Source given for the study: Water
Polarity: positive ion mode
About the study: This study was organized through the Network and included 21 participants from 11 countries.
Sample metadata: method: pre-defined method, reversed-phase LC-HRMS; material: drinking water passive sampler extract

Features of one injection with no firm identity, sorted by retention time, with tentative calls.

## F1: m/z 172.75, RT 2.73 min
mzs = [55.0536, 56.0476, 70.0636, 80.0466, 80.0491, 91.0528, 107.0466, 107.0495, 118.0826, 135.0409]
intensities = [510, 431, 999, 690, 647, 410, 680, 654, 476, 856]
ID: No annotation.

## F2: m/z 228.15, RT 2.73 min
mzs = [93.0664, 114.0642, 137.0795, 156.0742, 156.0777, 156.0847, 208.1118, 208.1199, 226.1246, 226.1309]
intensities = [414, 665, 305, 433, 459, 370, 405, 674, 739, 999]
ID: Unassigned.

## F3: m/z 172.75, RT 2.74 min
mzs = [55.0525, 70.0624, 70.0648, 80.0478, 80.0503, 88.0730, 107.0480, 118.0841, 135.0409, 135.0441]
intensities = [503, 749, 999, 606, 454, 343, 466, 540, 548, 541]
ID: Unknown.

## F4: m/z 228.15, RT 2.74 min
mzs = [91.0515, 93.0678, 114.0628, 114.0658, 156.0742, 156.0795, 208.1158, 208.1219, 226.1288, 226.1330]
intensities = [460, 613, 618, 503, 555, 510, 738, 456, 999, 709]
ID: Not annotated.

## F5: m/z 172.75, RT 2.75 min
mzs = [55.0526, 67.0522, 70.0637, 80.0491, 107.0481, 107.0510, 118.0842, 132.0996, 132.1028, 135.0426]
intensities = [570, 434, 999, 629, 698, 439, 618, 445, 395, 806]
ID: Unknown.

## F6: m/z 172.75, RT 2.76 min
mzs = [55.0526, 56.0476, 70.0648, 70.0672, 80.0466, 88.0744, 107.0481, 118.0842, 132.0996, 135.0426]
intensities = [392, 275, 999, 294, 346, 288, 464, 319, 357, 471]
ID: No confident match or formula.

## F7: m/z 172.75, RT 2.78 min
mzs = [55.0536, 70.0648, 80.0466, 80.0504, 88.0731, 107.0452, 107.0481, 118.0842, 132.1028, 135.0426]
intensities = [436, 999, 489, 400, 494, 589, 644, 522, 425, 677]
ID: Not annotated.

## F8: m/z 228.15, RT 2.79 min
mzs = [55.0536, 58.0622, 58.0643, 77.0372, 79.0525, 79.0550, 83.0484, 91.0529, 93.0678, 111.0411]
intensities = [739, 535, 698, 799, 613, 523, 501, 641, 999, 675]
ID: No confident match or formula.

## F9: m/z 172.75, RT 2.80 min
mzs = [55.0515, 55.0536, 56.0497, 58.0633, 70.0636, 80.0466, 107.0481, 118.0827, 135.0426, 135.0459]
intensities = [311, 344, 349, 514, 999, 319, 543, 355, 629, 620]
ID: No confident match or formula.

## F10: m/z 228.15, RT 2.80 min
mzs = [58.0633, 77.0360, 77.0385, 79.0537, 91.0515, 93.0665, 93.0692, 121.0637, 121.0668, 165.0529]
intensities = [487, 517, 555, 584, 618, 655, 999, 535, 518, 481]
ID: Small ions: 77.0385 C6H5+.

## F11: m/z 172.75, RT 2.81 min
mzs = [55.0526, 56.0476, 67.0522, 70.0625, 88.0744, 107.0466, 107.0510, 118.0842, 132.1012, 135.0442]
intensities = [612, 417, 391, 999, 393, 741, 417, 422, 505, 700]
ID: No confident match or formula.

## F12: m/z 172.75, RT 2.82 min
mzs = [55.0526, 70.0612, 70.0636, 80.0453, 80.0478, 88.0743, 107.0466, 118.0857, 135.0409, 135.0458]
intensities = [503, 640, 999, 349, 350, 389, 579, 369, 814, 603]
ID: Unknown.

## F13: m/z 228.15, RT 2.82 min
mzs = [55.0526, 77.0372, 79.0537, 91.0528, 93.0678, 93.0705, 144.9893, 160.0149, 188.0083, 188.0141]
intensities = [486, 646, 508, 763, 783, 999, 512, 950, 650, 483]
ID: Not annotated.

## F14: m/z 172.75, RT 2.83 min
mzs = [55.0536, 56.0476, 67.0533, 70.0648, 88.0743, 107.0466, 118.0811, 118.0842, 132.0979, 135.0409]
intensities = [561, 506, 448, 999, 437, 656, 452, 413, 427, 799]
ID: No confident match or formula.

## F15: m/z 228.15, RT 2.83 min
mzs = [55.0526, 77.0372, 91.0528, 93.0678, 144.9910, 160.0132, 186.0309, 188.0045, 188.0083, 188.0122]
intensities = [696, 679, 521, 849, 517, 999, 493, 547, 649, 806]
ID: Unknown.

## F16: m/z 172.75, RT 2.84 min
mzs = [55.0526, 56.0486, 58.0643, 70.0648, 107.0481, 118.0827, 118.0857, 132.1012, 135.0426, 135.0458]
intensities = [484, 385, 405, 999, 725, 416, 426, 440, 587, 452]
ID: Unknown.

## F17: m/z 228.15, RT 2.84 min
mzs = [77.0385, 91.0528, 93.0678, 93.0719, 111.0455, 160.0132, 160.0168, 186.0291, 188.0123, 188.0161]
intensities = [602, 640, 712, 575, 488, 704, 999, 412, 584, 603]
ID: Small ions: 77.0385 C6H5+.

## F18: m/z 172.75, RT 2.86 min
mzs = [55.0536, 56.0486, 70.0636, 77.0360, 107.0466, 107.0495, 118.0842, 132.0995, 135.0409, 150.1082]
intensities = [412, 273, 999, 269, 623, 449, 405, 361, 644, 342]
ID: Unknown.

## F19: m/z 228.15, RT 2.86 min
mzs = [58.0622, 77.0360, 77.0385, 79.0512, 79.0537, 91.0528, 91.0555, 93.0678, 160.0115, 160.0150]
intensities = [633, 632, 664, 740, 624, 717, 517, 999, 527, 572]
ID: Small ions: 77.0385 C6H5+.

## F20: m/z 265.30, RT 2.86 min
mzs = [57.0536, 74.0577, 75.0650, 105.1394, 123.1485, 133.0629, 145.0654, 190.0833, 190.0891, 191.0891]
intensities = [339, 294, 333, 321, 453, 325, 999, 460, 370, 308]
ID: Unassigned.

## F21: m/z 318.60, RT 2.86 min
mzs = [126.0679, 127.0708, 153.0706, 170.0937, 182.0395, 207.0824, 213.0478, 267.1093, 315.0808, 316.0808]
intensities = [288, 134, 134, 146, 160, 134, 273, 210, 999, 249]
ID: No annotation.

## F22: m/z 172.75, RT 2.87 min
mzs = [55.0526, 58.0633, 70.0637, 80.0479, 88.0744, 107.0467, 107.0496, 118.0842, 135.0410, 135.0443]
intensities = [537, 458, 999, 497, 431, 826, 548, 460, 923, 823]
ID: Unknown.

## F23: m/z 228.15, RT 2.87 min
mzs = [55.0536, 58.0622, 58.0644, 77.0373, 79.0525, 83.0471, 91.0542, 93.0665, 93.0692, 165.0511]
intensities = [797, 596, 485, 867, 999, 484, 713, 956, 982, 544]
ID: Small ions: 91.0542 C7H7+. Often a marker: 91.0542 (benzyl or tropylium); isomers are possible.

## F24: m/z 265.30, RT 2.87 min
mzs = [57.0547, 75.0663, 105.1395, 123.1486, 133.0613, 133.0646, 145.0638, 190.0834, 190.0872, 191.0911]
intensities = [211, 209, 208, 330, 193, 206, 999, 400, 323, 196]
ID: Unassigned.

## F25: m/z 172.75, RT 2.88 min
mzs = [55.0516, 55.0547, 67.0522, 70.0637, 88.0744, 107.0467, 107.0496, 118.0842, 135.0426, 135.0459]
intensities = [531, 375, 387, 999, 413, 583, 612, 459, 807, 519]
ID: Not annotated.

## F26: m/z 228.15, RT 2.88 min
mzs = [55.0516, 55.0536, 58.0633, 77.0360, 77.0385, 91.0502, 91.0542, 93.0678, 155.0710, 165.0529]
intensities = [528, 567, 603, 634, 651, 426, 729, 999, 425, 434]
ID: Small ions: 91.0542 C7H7+, 77.0385 C6H5+. Often a marker: 91.0542 (benzyl or tropylium); isomers are possible.

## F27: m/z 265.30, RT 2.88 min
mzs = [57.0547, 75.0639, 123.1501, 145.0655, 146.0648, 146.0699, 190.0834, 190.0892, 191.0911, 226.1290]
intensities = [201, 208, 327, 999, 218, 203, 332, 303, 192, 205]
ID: No confident match or formula.

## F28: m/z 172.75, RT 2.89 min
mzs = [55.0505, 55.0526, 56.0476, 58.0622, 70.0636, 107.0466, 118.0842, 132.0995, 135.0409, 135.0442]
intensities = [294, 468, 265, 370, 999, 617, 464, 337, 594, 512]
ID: Not annotated.

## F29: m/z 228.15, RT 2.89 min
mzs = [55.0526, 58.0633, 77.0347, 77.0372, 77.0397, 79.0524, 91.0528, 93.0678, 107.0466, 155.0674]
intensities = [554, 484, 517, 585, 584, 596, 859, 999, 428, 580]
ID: No confident match or formula.

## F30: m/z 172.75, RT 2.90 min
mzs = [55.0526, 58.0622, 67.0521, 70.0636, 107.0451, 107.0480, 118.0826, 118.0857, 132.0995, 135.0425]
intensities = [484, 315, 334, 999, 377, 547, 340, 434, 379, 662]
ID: No confident match or formula.
